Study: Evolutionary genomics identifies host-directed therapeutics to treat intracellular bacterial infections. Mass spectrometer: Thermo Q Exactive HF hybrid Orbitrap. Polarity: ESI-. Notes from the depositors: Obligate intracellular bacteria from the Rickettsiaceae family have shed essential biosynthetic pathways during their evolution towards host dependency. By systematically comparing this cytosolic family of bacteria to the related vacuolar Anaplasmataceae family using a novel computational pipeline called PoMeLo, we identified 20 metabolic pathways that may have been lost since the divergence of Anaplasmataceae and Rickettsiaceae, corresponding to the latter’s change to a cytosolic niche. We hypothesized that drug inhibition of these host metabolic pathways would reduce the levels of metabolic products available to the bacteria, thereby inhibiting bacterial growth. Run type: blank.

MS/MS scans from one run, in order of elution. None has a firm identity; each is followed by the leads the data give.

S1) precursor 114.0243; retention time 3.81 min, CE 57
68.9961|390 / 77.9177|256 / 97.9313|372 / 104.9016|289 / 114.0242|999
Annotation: Likely inorganic or metal-containing ion. Confidence 0.65.

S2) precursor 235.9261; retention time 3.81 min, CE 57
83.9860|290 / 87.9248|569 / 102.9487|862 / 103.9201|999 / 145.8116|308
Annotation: Likely inorganic or metal-containing ion. Confidence 0.65.

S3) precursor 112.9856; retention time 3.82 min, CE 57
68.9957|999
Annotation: Best ion formula, uncertain: C2H2NaO4-. This ion alone may not settle the call. Confidence 0.70.
Fragment ions: 68.9957 CH2NaO2- (CO2 lost)
